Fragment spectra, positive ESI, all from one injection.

Spectrum(spectrum_id="F1", selected_ion_mz=454.2596, z="1+", masses=[123.044, 139.948, 147.082, 151.012, 165.054, 198.128, 272.201, 290.211, 436.249, 454.258], heights=[13, 9, 10, 10, 24, 9, 40, 139, 121, 1000], ann=["C7H7O2+", "", "", "", "", "C14H16N+", "C18H26NO+", "C18H28NO2+", "C27H34NO4+ loss of H2O", "C27H36NO5+ (precursor)"])
ID: Best ion formula, uncertain: C27H36NO5+. It comes off at 5.9 min.

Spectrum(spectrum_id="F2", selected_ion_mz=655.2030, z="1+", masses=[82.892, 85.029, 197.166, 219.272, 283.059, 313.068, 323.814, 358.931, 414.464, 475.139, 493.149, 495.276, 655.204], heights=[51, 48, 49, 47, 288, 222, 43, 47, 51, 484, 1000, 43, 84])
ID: Ranked ion formulas (unconfirmed): C34H39O9S2+ (70% of fragment height). It comes off at 5.9 min.

Spectrum(spectrum_id="F3", selected_ion_mz=785.3962, z="1+", masses=[60.084, 80.947, 85.029, 86.114, 91.039, 97.029, 185.096, 223.165, 333.220, 341.246, 351.233, 369.242, 425.271, 443.279, 461.291, 640.610], heights=[37, 36, 68, 44, 72, 52, 60, 50, 94, 83, 255, 243, 62, 1000, 656, 53], ann=["", "", "C4H5O2+", "", "C3H7O3+", "C5H5O2+", "C13H13O+", "", "", "", "C24H31O2+", "", "C27H37O4+", "C27H39O5+", "C27H41O6+", ""])
ID: Best ion formula, uncertain: C39H61O16+. Class: Steroids and steroid derivatives. It comes off at 6.0 min.

Spectrum(spectrum_id="F4", selected_ion_mz=550.3144, z="1+", masses=[86.097, 104.107, 116.941, 184.073, 211.186, 257.760, 274.181, 359.698, 453.331, 532.302, 550.315], heights=[40, 1000, 27, 967, 23, 37, 28, 32, 32, 264, 318], ann=["C5H12N+", "C5H14NO+", "", "C5H15NO4P+", "", "", "", "", "", "", "C26H49NO9P+ (precursor)"])
ID: Tentatively the lipid LPC 18:3;O2 (C26H48NO9P, [M+H]+). It comes off at 6.0 min.

Spectrum(spectrum_id="F5", selected_ion_mz=785.3964, z="1+", masses=[85.028, 91.039, 95.086, 110.949, 133.101, 145.050, 155.084, 203.233, 223.150, 333.222, 351.233, 369.244, 387.252, 425.268, 443.278, 443.335, 461.291, 746.056], heights=[111, 121, 68, 47, 57, 75, 54, 48, 48, 136, 411, 342, 121, 106, 1000, 70, 510, 73], ann=["C4H5O2+", "C3H7O3+", "C7H11+", "", "C10H13+", "C6H9O4+", "", "", "", "C24H29O+", "C24H31O2+", "C24H33O3+", "", "", "", "", "C27H41O6+", ""])
ID: Best ion formula, uncertain: C39H61O16+. Class: Steroids and steroid derivatives. It comes off at 6.0 min.

Spectrum(spectrum_id="F6", selected_ion_mz=971.4857, z="1+", masses=[71.050, 85.029, 109.101, 111.044, 129.055, 135.117, 141.018, 145.049, 147.065, 149.132, 159.029, 161.133, 163.060, 175.148, 177.164, 189.164, 203.180, 205.159, 207.175, 215.179, 275.164, 303.194, 411.292, 433.311, 439.320, 451.320, 469.331, 746.031], heights=[77, 336, 94, 97, 182, 59, 292, 78, 123, 123, 65, 66, 138, 75, 73, 83, 82, 64, 77, 99, 144, 65, 166, 199, 210, 882, 1000, 58], ann=["C4H7O+", "C4H5O2+", "C8H13+", "C6H7O2+", "C6H9O3+", "C10H15+", "C6H5O4+", "C6H9O4+", "C6H11O4+", "C11H17+", "C6H7O5+", "C12H17+", "C6H11O5+", "C13H19+", "C13H21+", "C14H21+", "C15H23+", "C14H21O+", "C14H23O+", "C16H23+", "", "", "C27H39O3+", "C30H41O2+", "", "C30H43O3+", "C30H45O4+", ""])
ID: [M+H]+ of C48H74O20; a weak lead is CC1OC(OC2C(OC3C(OC4CCC5(C)C(CCC6(C)C5CC=C5C7CC(C)(C(=O)O)CC(=O)C7(C)CCC56C)C4(C)CO)OC(C(=O)O)C(O)C3O)OC(CO)C(O)C2O)C(O)C(O)C1O or something close to it. It comes off at 6.1 min.

Spectrum(spectrum_id="F7", selected_ion_mz=785.3964, z="1+", masses=[61.029, 82.898, 85.029, 91.039, 97.029, 131.085, 145.050, 148.834, 163.060, 333.222, 341.248, 351.231, 369.243, 387.252, 443.280, 461.289, 540.155, 602.043, 746.070], heights=[55, 50, 100, 112, 59, 68, 57, 47, 61, 141, 107, 400, 268, 133, 1000, 550, 55, 65, 85], ann=["C2H5O2+", "", "C4H5O2+", "C3H7O3+", "C5H5O2+", "C10H11+", "C6H9O4+", "", "C6H11O5+", "C24H29O+", "C23H33O2+", "", "C24H33O3+", "", "C27H39O5+", "", "", "", ""])
ID: Best ion formula, uncertain: C39H61O16+. Class: Steroids and steroid derivatives. It comes off at 6.1 min.

Spectrum(spectrum_id="F8", selected_ion_mz=499.2679, z="1+", masses=[67.055, 69.071, 81.070, 83.086, 95.050, 95.086, 97.102, 98.985, 107.086, 111.117, 119.087, 121.101, 123.081, 123.117, 133.101, 137.096, 147.117, 153.128, 155.011, 217.195, 229.047, 235.206, 253.216, 285.777, 309.242, 327.253], heights=[53, 127, 100, 129, 54, 103, 87, 56, 46, 36, 50, 47, 41, 45, 65, 45, 58, 39, 246, 88, 90, 134, 65, 39, 1000, 799], ann=["C5H7+", "C5H9+", "C6H9+", "C6H11+", "C6H7O+", "C7H11+", "C7H13+", "H4O4P+", "C8H11+", "", "C9H11+", "C9H13+", "C8H11O+", "C9H15+", "C10H13+", "C9H13O+", "C11H15+", "", "C3H8O5P+", "C16H25+", "C6H14O7P+", "C16H27O+", "C16H29O2+", "", "C19H33O3+", "C19H35O4+"])
ID: Tentatively the lipid LPG 16:1;O (C22H43O10P, [M+H]+). It comes off at 6.3 min.

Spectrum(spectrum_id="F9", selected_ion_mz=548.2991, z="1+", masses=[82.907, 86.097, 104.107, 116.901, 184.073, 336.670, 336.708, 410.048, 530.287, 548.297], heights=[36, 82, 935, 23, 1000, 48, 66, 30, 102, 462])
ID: Ranked ion formulas (unconfirmed): C26H47NO9P+ (72% of fragment height); C33H42NO6+ (63% of fragment height). If right, neutral C26H46NO9P, [M+H]+. If C26H47NO9P+: peaks explained: 530.287 C26H45NO8P+, 184.073 C5H15NO4P+, 104.107 C5H14NO+, 86.097 C5H12N+. It comes off at 6.3 min.

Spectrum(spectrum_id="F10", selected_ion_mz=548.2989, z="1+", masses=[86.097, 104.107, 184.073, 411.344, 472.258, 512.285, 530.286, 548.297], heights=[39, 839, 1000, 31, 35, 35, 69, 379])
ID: Ranked ion formulas (unconfirmed): C26H47NO9P+ (85% of fragment height). If right, neutral C26H46NO9P, [M+H]+. If C26H47NO9P+: main product ions: 184.073 C5H15NO4P+, 104.107 C5H14NO+. It comes off at 6.3 min.

Spectrum(spectrum_id="F11", selected_ion_mz=499.2675, z="1+", masses=[57.071, 69.071, 81.071, 83.086, 95.086, 97.101, 98.984, 109.102, 111.117, 121.101, 133.102, 135.117, 137.096, 147.117, 151.111, 155.010, 161.133, 179.145, 217.195, 229.046, 235.205, 253.216, 272.798, 309.242, 327.253, 336.680, 336.715, 373.307], heights=[40, 113, 76, 103, 83, 130, 37, 81, 58, 49, 57, 48, 43, 68, 35, 257, 56, 35, 96, 54, 116, 67, 43, 1000, 805, 86, 48, 39], ann=["", "C5H9+", "C6H9+", "C6H11+", "C7H11+", "C7H13+", "", "C8H13+", "C8H15+", "C9H13+", "C10H13+", "C10H15+", "C9H13O+", "C11H15+", "", "C3H8O5P+", "C12H17+", "", "C16H25+", "", "C16H27O+", "", "", "C19H33O3+", "C19H35O4+", "", "", ""])
ID: Tentatively the lipid LPG 16:1;O (C22H43O10P, [M+H]+). It comes off at 6.3 min.

Spectrum(spectrum_id="F12", selected_ion_mz=499.2677, z="1+", masses=[57.071, 67.055, 69.071, 81.070, 82.910, 83.086, 95.086, 97.102, 107.086, 109.101, 111.117, 119.086, 121.101, 123.117, 133.101, 135.117, 137.096, 155.010, 161.132, 193.194, 211.036, 217.196, 229.046, 235.206, 309.242, 327.253, 336.676, 336.714], heights=[46, 38, 119, 81, 52, 109, 90, 92, 50, 94, 45, 66, 41, 35, 47, 44, 72, 257, 39, 41, 50, 158, 57, 90, 1000, 744, 87, 62], ann=["C4H9+", "", "C5H9+", "C6H9+", "", "C6H11+", "C7H11+", "C7H13+", "C8H11+", "C8H13+", "C8H15+", "C9H11+", "C9H13+", "", "C10H13+", "C10H15+", "C9H13O+", "C3H8O5P+", "", "", "", "C16H25+", "", "C16H27O+", "C19H33O3+", "C19H35O4+", "", ""])
ID: Tentatively the lipid LPG 16:1;O (C22H43O10P, [M+H]+). It comes off at 6.3 min.

Spectrum(spectrum_id="F13", selected_ion_mz=499.2676, z="1+", masses=[69.071, 69.896, 81.070, 83.086, 95.086, 97.102, 98.984, 109.101, 111.117, 119.086, 121.101, 133.101, 135.117, 137.096, 137.133, 154.110, 155.010, 161.133, 211.036, 217.196, 235.206, 253.217, 309.242, 327.253, 336.666, 336.708, 357.329, 425.978], heights=[142, 36, 96, 100, 101, 102, 44, 56, 65, 64, 82, 64, 78, 52, 43, 36, 246, 48, 57, 145, 129, 49, 1000, 801, 77, 104, 37, 42], ann=["C5H9+", "", "C6H9+", "C6H11+", "C7H11+", "C7H13+", "H4O4P+", "C8H13+", "C8H15+", "C9H11+", "C9H13+", "C10H13+", "C10H15+", "C9H13O+", "C10H17+", "", "C3H8O5P+", "C12H17+", "", "C16H25+", "C16H27O+", "C16H29O2+", "C19H33O3+", "C19H35O4+", "", "", "", ""])
ID: Tentatively the lipid LPG 16:1;O (C22H43O10P, [M+H]+). It comes off at 6.3 min.

Spectrum(spectrum_id="F14", selected_ion_mz=499.2676, z="1+", masses=[55.055, 69.071, 81.070, 83.086, 95.086, 97.102, 98.985, 107.086, 109.102, 111.117, 119.086, 121.101, 133.101, 137.096, 147.117, 155.010, 161.132, 211.036, 217.195, 229.048, 235.205, 253.216, 309.242, 327.253, 327.290, 336.687, 336.776, 376.227], heights=[32, 88, 63, 90, 80, 64, 44, 30, 33, 33, 43, 38, 57, 46, 82, 234, 47, 31, 95, 39, 93, 44, 1000, 761, 47, 99, 33, 33], ann=["", "C5H9+", "C6H9+", "C6H11+", "C7H11+", "C7H13+", "H4O4P+", "", "", "", "C9H11+", "", "C10H13+", "C9H13O+", "C11H15+", "C3H8O5P+", "C12H17+", "", "C16H25+", "", "", "C16H29O2+", "C19H33O3+", "C19H35O4+", "C20H39O3+", "", "", ""])
ID: Tentatively the lipid LPG 16:1;O (C22H43O10P, [M+H]+). It comes off at 6.3 min.

Spectrum(spectrum_id="F15", selected_ion_mz=499.2673, z="1+", masses=[56.013, 57.071, 69.071, 75.025, 81.070, 83.086, 95.086, 97.102, 108.954, 109.102, 111.117, 133.102, 135.118, 147.117, 151.112, 151.149, 155.011, 217.195, 229.047, 235.205, 253.216, 284.898, 309.242, 327.253], heights=[29, 41, 105, 32, 58, 141, 102, 85, 28, 55, 50, 55, 37, 60, 41, 45, 208, 105, 40, 95, 51, 37, 1000, 722], ann=["", "C4H9+", "C5H9+", "", "C6H9+", "C6H11+", "C7H11+", "C7H13+", "", "C8H13+", "C8H15+", "C10H13+", "", "C11H15+", "C10H15O+", "C11H19+", "C3H8O5P+", "C16H25+", "", "", "C16H29O2+", "", "C19H33O3+", "C19H35O4+"])
ID: Tentatively the lipid LPG 16:1;O (C22H43O10P, [M+H]+). It comes off at 6.4 min.

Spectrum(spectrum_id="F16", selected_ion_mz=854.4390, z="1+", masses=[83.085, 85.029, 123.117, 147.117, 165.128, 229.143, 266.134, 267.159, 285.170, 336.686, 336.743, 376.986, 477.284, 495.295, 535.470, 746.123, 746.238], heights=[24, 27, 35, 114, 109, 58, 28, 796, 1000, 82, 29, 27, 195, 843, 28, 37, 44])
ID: Fragments with one fitting formula: 165.128 C11H17O+, 147.117 C11H15+. It comes off at 6.4 min.

Spectrum(spectrum_id="F17", selected_ion_mz=499.2670, z="1+", masses=[55.055, 69.071, 70.884, 81.070, 83.086, 95.086, 97.102, 109.101, 111.117, 133.101, 137.095, 147.117, 155.010, 217.195, 229.050, 235.205, 309.242, 327.253, 336.660, 336.700, 362.096, 483.256], heights=[31, 114, 36, 58, 115, 119, 123, 69, 77, 121, 48, 41, 253, 92, 44, 113, 1000, 744, 99, 84, 44, 39], ann=["", "C5H9+", "", "C6H9+", "C6H11+", "C7H11+", "C7H13+", "C8H13+", "C8H15+", "C10H13+", "", "C11H15+", "C3H8O5P+", "C16H25+", "C13H9O4+", "C16H27O+", "C19H33O3+", "C19H35O4+", "", "", "", ""])
ID: Tentatively the lipid LPG 16:1;O (C22H43O10P, [M+H]+). It comes off at 6.4 min.

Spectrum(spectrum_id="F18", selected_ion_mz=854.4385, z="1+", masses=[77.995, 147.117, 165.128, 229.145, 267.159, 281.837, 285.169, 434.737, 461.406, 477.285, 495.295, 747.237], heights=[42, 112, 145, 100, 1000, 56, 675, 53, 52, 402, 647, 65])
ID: Fragments with one fitting formula: 165.128 C11H17O+, 147.117 C11H15+. It comes off at 6.4 min.

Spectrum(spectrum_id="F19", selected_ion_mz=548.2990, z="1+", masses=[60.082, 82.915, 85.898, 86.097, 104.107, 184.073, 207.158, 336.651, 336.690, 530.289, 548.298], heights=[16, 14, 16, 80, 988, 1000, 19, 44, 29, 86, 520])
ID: Ranked ion formulas (unconfirmed): C26H47NO9P+ (78% of fragment height). If right, neutral C26H46NO9P, [M+H]+. If C26H47NO9P+: fragment formulas: 530.289 C26H45NO8P+, 184.073 C5H15NO4P+, 104.107 C5H14NO+, 86.097 C5H12N+. It comes off at 6.4 min.

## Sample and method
Species: Amorpha fruticosa
MS platform: Orbitrap Fusion
Sample: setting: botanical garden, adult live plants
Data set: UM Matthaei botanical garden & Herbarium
